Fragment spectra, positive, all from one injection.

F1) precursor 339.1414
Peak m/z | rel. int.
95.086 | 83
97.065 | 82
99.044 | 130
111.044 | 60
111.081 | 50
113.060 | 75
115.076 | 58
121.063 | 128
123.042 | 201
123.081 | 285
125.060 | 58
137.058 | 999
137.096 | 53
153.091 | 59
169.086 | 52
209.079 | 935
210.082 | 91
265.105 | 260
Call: Best ion formula, uncertain: C15H24NaO7+. Observed at 3.6 min.
Annotated peaks: 95.086 C7H11+; 97.065 C6H9O+; 99.044 C5H7O2+; 111.044 C6H7O2+; 111.081 C7H11O+; 113.060 C6H9O2+; 115.076 C6H11O2+; 121.063 C6H10NaO+; 123.042 C5H8NaO2+; 123.081 C8H11O+; 125.060 C7H9O2+; 137.058 C6H10NaO2+; 137.096 C9H13O+; 153.091 C9H13O2+; 169.086 C9H13O3+; 209.079 C9H14NaO4+; 265.105 C12H18NaO5+

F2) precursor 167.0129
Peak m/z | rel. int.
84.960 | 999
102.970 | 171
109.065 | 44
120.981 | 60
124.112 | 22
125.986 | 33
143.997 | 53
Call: Likely inorganic or metal-containing ion. Observed at 3.5 min.

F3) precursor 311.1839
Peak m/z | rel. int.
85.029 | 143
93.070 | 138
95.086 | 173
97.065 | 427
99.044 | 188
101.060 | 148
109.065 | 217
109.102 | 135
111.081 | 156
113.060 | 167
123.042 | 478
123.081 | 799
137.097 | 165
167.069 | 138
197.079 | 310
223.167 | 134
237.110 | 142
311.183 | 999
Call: Small ions: 137.097 C9H13O+, 123.081 C8H11O+, 113.060 C6H9O2+, 111.081 C7H11O+, 109.102 C8H13+, 109.065 C7H9O+, 101.060 C5H9O2+, 99.044 C5H7O2+, 97.065 C6H9O+, 95.086 C7H11+, 93.070 C7H9+, 85.029 C4H5O2+. Formula: undetermined. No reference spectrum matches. Observed at 3.4 min.

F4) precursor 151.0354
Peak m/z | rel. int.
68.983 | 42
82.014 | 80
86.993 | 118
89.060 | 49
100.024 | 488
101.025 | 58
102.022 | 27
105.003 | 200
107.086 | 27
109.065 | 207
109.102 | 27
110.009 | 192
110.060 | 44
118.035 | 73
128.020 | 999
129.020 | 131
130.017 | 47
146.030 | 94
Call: Probably not a sample metabolite as such: magnesium adduct ion, MgC5H7N2O2+. Observed at 3.5 min.

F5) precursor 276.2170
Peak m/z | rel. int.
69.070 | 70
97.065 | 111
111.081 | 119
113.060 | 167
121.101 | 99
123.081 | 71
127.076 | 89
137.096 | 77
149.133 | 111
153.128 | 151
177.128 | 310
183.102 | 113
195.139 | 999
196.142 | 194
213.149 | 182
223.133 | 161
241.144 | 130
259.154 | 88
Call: C14H30NO4+; most likely C14H26O4 as [M+NH4]+. No structure assigned. Observed at 3.2 min.
Annotated peaks: 69.070 C5H9+; 97.065 C6H9O+; 111.081 C7H11O+; 113.060 C6H9O2+; 121.101 C9H13+; 123.081 C8H11O+; 127.076 C7H11O2+; 137.096 C9H13O+; 149.133 C11H17+; 177.128 C12H17O+; 195.139 C12H19O2+; 213.149 C12H21O3+

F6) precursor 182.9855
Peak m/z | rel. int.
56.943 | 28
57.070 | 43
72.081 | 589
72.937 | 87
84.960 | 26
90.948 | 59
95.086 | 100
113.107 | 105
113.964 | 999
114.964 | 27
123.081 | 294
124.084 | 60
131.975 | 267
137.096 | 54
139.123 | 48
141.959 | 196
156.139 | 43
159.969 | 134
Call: Probably not a sample metabolite as such: iron adduct ion, FeC5H7N2O2+. Observed at 3.5 min.

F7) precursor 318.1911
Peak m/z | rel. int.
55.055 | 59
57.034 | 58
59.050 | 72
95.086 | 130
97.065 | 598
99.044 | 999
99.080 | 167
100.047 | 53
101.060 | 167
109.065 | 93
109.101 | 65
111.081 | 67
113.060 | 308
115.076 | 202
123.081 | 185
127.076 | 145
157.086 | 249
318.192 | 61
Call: C15H28NO6+; most likely C15H24O6 as [M+NH4]+. No structure assigned. Observed at 3.3 min.
Annotated peaks: 55.055 C4H7+; 57.034 C3H5O+; 59.050 C3H7O+; 95.086 C7H11+; 97.065 C6H9O+; 99.044 C5H7O2+; 99.080 C6H11O+; 101.060 C5H9O2+; 109.065 C7H9O+; 109.101 C8H13+; 111.081 C7H11O+; 113.060 C6H9O2+; 115.076 C6H11O2+; 123.081 C8H11O+; 127.076 C7H11O2+; 157.086 C8H13O3+; 318.192 C15H28NO6+ (precursor)
Chance of each structure for C15H24O6 [M+NH4]+: CC=COC1C(C2COC(C)(C)O2)OC2OC(C)(C)OC21 0.11; something else 0.89

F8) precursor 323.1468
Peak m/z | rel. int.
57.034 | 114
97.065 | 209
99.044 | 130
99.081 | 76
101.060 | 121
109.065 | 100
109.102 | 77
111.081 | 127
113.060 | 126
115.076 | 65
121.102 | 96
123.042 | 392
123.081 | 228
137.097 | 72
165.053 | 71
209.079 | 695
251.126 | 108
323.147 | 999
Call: Best ion formula, uncertain: C15H24NaO6+. Observed at 3.4 min.
Annotated peaks: 57.034 C3H5O+; 97.065 C6H9O+; 99.044 C5H7O2+; 99.081 C6H11O+; 101.060 C5H9O2+; 109.065 C7H9O+; 109.102 C8H13+; 111.081 C7H11O+; 113.060 C6H9O2+; 115.076 C6H11O2+; 121.102 C9H13+; 123.042 C5H8NaO2+; 123.081 C8H11O+; 137.097 C9H13O+; 165.053 C7H10NaO3+; 209.079 C9H14NaO4+; 251.126 C12H20NaO4+; 323.147 C15H24NaO6+ (precursor)

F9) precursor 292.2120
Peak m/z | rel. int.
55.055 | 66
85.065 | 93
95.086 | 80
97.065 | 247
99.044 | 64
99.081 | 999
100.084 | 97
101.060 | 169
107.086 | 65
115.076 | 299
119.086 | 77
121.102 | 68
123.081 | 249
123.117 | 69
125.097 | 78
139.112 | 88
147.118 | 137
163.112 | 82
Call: C14H30NO5+; most likely C14H26O5 as [M+NH4]+. No structure assigned. Observed at 3.3 min.
Annotated peaks: 55.055 C4H7+; 85.065 C5H9O+; 95.086 C7H11+; 97.065 C6H9O+; 99.044 C5H7O2+; 99.081 C6H11O+; 101.060 C5H9O2+; 107.086 C8H11+; 115.076 C6H11O2+; 119.086 C9H11+; 121.102 C9H13+; 123.081 C8H11O+; 123.117 C9H15+; 125.097 C8H13O+; 139.112 C9H15O+; 147.118 C11H15+; 163.112 C11H15O+

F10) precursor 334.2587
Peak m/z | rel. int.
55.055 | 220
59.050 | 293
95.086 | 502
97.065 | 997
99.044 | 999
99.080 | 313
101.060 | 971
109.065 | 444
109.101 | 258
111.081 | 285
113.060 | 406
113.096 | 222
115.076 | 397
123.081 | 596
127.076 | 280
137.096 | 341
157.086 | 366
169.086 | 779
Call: Formula candidates: C17H36NO5+ 0.87. Under C17H36NO5+: fragments: 169.086 C9H13O3+, 157.086 C8H13O3+, 137.096 C9H13O+, 127.076 C7H11O2+, 123.081 C8H11O+, 115.076 C6H11O2+, 113.096 C7H13O+, 113.060 C6H9O2+, 111.081 C7H11O+, 109.101 C8H13+, 109.065 C7H9O+, 101.060 C5H9O2+, 99.080 C6H11O+, 99.044 C5H7O2+, 97.065 C6H9O+, 95.086 C7H11+, 59.050 C3H7O+, 55.055 C4H7+. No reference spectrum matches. Observed at 3.4 min.

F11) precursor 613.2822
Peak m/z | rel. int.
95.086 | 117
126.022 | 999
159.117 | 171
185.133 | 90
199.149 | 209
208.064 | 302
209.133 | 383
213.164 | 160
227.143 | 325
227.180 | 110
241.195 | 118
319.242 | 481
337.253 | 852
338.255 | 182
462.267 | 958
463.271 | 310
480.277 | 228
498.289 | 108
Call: Tentatively 3-Sulfocholyltaurine, CC(CCC(=O)NCCS(=O)(=O)O)C1CCC2C3C(O)CC4CC(OS(=O)(=O)O)CCC4(C)C3CC(O)C12C or a related isomer (C26H45NO10S2, [M+NH4]+). Class: Steroids and steroid derivatives. Observed at 3.3 min.
Annotated peaks: 95.086 C7H11+; 126.022 C2H8NO3S+; 159.117 C12H15+; 185.133 C14H17+; 199.149 C15H19+; 208.064 C7H14NO4S+; 213.164 C16H21+; 227.143 C16H19O+; 227.180 C17H23+; 241.195 C18H25+
Chance of each structure for C26H45NO10S2 [M+NH4]+: 3-Sulfocholyltaurine, CC(CCC(=O)NCCS(=O)(=O)O)C1CCC2C3C(O)CC4CC(OS(=O)(=O)O)CCC4(C)C3CC(O)C12C 0.36; CC(CCC(=O)NCCS(=O)(=O)O)C1CCC2C3C(OS(=O)(=O)O)CC4CC(O)CCC4(C)C3CC(O)C12C 0.10; something else 0.54

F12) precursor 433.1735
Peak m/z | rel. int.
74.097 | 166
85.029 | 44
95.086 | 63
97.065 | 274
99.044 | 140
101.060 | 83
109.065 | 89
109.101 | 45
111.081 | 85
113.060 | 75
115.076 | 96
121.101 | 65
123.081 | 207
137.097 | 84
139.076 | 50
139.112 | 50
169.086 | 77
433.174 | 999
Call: [M+Na]+ of C23H26N2O5; best candidate, uncertain: COc1cc(C=CC(=O)NCCCCNC(=O)C=Cc2ccc(O)cc2)ccc1O. Class: Cinnamic acids and derivatives. This ion alone may not settle the call. Observed at 3.4 min.
Annotated peaks: 74.097 C4H12N+; 85.029 C4H5O2+; 95.086 C7H11+; 97.065 C6H9O+; 99.044 C5H7O2+; 101.060 C5H9O2+; 109.065 C7H9O+; 109.101 C8H13+; 111.081 C7H11O+; 113.060 C6H9O2+; 115.076 C6H11O2+; 121.101 C9H13+; 123.081 C8H11O+; 137.097 C9H13O+; 139.076 C8H11O2+; 139.112 C9H15O+; 169.086 C9H13O3+; 433.174 C23H26N2NaO5+ (precursor)

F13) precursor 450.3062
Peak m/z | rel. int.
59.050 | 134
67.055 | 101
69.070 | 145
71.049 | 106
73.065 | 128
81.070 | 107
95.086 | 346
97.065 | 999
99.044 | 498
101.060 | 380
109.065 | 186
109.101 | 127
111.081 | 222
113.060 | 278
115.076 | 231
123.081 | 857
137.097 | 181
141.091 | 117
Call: Formula candidates: C22H44NO8+ 0.85. Under C22H44NO8+: main product ions: 141.091 C8H13O2+, 137.097 C9H13O+, 123.081 C8H11O+, 115.076 C6H11O2+, 113.060 C6H9O2+, 111.081 C7H11O+, 109.101 C8H13+, 109.065 C7H9O+, 101.060 C5H9O2+, 99.044 C5H7O2+, 97.065 C6H9O+, 95.086 C7H11+, 81.070 C6H9+, 73.065 C4H9O+, 71.049 C4H7O+, 69.070 C5H9+, 67.055 C5H7+, 59.050 C3H7O+. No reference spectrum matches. Observed at 3.5 min.

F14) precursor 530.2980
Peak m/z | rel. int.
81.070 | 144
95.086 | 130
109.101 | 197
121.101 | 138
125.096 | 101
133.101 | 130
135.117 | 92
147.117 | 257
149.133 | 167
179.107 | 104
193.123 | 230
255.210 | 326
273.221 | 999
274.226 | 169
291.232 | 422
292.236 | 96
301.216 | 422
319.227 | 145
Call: Small ions: 149.133 C11H17+, 147.117 C11H15+, 135.117 C10H15+, 133.101 C10H13+, 125.096 C8H13O+, 121.101 C9H13+, 109.101 C8H13+, 95.086 C7H11+, 81.070 C6H9+. Formula candidates: C26H44NO10+ 0.12. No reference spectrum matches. Observed at 3.6 min.

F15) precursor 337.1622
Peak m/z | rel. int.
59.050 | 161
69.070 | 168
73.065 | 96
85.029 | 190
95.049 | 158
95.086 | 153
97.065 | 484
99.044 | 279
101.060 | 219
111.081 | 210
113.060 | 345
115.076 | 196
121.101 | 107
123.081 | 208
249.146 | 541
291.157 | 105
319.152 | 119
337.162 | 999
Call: C16H26NaO6+; most likely C16H26O6 as [M+Na]+. No structure assigned. Observed at 3.2 min.
Annotated peaks: 59.050 C3H7O+; 69.070 C5H9+; 73.065 C4H9O+; 85.029 C4H5O2+; 95.049 C6H7O+; 95.086 C7H11+; 97.065 C6H9O+; 99.044 C5H7O2+; 101.060 C5H9O2+; 111.081 C7H11O+; 113.060 C6H9O2+; 115.076 C6H11O2+; 121.101 C9H13+; 123.081 C8H11O+; 249.146 C13H22NaO3+; 291.157 C15H24NaO4+; 319.152 C16H24NaO5+; 337.162 C16H26NaO6+ (precursor)

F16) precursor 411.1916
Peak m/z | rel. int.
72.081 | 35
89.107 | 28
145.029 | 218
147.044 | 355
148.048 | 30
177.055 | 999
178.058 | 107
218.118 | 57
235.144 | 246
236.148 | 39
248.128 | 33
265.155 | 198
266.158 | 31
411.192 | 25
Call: Likely COc1cc(C=CC(=O)NCCCCNC(=O)C=Cc2ccc(O)cc2)ccc1O (C23H26N2O5, [M+H]+). Class: Cinnamic acids and derivatives. Observed at 3.3 min.
Annotated peaks: 145.029 C9H5O2+; 147.044 C9H7O2+ coumaroyl acylium; 177.055 C10H9O3+ feruloyl acylium; 218.118 C13H16NO2+ (piece *CCCCNC(=O)C=Cc1ccc(O)cc1); 235.144 C13H19N2O2+ (piece *NCCCCNC(=O)C=Cc1ccc(O)cc1); 265.155 C14H21N2O3+; 411.192 C23H27N2O5+ (precursor)
Chance of each structure for C23H26N2O5 [M+H]+: COc1cc(C=CC(=O)NCCCCNC(=O)C=Cc2ccc(O)cc2)ccc1O 0.72; Coumaroyl feruloylputrescine, COc1cc(C=CC(=O)N(CCCCN)C(=O)C=Cc2ccc(O)cc2)ccc1O 0.04; something else 0.24

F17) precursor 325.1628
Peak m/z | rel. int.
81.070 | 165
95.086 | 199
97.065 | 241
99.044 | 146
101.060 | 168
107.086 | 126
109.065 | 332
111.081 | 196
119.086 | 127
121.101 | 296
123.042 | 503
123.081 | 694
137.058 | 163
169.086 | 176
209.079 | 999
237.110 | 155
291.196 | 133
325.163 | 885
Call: Small ions: 169.086 C9H13O3+, 123.081 C8H11O+, 121.101 C9H13+, 119.086 C9H11+, 111.081 C7H11O+, 109.065 C7H9O+, 107.086 C8H11+, 101.060 C5H9O2+, 99.044 C5H7O2+, 97.065 C6H9O+, 95.086 C7H11+, 81.070 C6H9+. Formula: undetermined. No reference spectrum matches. Observed at 3.6 min.

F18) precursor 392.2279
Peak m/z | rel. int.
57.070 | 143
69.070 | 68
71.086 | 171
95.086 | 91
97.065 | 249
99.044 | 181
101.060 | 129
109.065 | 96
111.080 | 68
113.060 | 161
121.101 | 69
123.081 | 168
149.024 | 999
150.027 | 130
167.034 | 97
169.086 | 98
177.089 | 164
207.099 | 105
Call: Best ion formula, uncertain: C18H34NO8+. Observed at 3.7 min.
Annotated peaks: 57.070 C4H9+; 69.070 C5H9+; 71.086 C5H11+; 95.086 C7H11+; 97.065 C6H9O+; 99.044 C5H7O2+; 101.060 C5H9O2+; 109.065 C7H9O+; 111.080 C7H11O+; 113.060 C6H9O2+; 121.101 C9H13+; 123.081 C8H11O+; 149.024 C8H5O3+; 167.034 C8H7O4+; 169.086 C9H13O3+

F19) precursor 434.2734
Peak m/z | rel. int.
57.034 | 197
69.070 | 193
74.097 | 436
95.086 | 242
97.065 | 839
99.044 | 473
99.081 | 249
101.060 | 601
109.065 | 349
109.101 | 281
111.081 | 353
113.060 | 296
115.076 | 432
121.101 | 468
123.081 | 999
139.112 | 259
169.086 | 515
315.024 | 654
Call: Best ion formula, uncertain: C21H40NO8+. Observed at 3.3 min.
Annotated peaks: 57.034 C3H5O+; 69.070 C5H9+; 95.086 C7H11+; 97.065 C6H9O+; 99.044 C5H7O2+; 99.081 C6H11O+; 101.060 C5H9O2+; 109.065 C7H9O+; 109.101 C8H13+; 111.081 C7H11O+; 113.060 C6H9O2+; 115.076 C6H11O2+; 121.101 C9H13+; 123.081 C8H11O+; 139.112 C9H15O+; 169.086 C9H13O3+

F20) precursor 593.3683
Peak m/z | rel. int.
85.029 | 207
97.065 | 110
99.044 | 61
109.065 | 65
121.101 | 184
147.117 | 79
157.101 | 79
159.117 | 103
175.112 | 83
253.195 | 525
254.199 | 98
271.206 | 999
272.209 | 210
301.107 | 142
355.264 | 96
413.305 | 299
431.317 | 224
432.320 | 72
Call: C33H53O9+; most likely C33H52O9 as [M+H]+. No structure assigned. Class: Steroids and steroid derivatives. Observed at 3.6 min.
Annotated peaks: 85.029 C4H5O2+; 97.065 C6H9O+; 99.044 C5H7O2+; 109.065 C7H9O+; 121.101 C9H13+; 147.117 C11H15+; 157.101 C12H13+; 159.117 C12H15+; 175.112 C12H15O+; 253.195 C19H25+; 271.206 C19H27O+; 301.107 C17H17O5+; 355.264 C24H35O2+; 413.305 C27H41O3+; 431.317 C27H43O4+

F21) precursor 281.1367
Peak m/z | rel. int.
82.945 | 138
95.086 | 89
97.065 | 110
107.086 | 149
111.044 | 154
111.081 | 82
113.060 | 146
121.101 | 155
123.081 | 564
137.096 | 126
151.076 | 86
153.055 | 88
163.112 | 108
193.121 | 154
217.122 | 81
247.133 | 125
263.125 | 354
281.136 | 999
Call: Best ion formula, uncertain: C13H22NaO5+. A better scan would help confirm this. Observed at 3.2 min.
Annotated peaks: 95.086 C7H11+; 97.065 C6H9O+; 107.086 C8H11+; 111.044 C6H7O2+; 111.081 C7H11O+; 113.060 C6H9O2+; 121.101 C9H13+; 123.081 C8H11O+; 137.096 C9H13O+; 151.076 C9H11O2+; 153.055 C8H9O3+; 163.112 C11H15O+; 193.121 C10H18NaO2+; 263.125 C13H20NaO4+; 281.136 C13H22NaO5+ (precursor)

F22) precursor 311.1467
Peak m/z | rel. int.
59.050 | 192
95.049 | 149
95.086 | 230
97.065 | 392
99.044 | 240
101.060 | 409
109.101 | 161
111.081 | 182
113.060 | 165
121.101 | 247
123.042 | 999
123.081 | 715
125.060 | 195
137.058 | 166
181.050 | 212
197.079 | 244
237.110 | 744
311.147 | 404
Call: Best ion formula, uncertain: C14H24NaO6+. This ion alone may not settle the call. Observed at 3.4 min.
Annotated peaks: 59.050 C3H7O+; 95.049 C6H7O+; 95.086 C7H11+; 97.065 C6H9O+; 99.044 C5H7O2+; 101.060 C5H9O2+; 109.101 C8H13+; 111.081 C7H11O+; 113.060 C6H9O2+; 121.101 C9H13+; 123.042 C5H8NaO2+; 123.081 C8H11O+; 125.060 C7H9O2+; 137.058 C6H10NaO2+; 197.079 C8H14NaO4+; 237.110 C11H18NaO4+; 311.147 C14H24NaO6+ (precursor)

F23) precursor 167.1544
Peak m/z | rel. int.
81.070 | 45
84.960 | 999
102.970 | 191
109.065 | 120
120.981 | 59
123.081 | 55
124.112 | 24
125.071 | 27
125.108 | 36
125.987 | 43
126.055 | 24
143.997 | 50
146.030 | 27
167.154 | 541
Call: Best ion formula, uncertain: C10H19N2+. The call may need more than this one scan. Some main peaks are unassigned, so the spectrum may be mixed. Observed at 3.4 min.

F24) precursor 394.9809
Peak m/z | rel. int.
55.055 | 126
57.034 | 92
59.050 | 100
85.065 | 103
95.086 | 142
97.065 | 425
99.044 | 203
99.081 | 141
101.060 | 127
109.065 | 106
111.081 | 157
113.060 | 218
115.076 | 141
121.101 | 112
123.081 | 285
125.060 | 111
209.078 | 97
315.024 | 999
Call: Mass differences fit SO3 to 315.024. Small ions: 125.060 C7H9O2+, 123.081 C8H11O+, 121.101 C9H13+, 115.076 C6H11O2+, 113.060 C6H9O2+, 111.081 C7H11O+, 109.065 C7H9O+, 101.060 C5H9O2+, 99.081 C6H11O+, 99.044 C5H7O2+, 97.065 C6H9O+, 95.086 C7H11+, 85.065 C5H9O+, 59.050 C3H7O+, 57.034 C3H5O+, 55.055 C4H7+. Formula: undetermined. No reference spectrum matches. Observed at 3.3 min.

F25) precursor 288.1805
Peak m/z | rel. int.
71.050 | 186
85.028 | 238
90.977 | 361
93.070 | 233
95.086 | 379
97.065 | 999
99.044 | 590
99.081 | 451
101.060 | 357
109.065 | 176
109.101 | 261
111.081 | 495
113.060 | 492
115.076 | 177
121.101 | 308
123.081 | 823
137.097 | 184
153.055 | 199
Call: C14H26NO5+; most likely C14H22O5 as [M+NH4]+. No structure assigned. Observed at 3.4 min.
Annotated peaks: 71.050 C4H7O+; 85.028 C4H5O2+; 93.070 C7H9+; 95.086 C7H11+; 97.065 C6H9O+; 99.044 C5H7O2+; 99.081 C6H11O+; 101.060 C5H9O2+; 109.065 C7H9O+; 109.101 C8H13+; 111.081 C7H11O+; 113.060 C6H9O2+; 115.076 C6H11O2+; 121.101 C9H13+; 123.081 C8H11O+; 137.097 C9H13O+; 153.055 C8H9O3+

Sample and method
Sample origin: Mus musculus
Instrument: Q Exactive
Study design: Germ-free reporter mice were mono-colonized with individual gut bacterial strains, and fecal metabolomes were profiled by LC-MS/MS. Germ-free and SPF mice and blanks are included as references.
Material: feces
Treatment: mono-colonized with Bifidobacterium longum
Data set: Mono-Colonized GF Reporter Mice
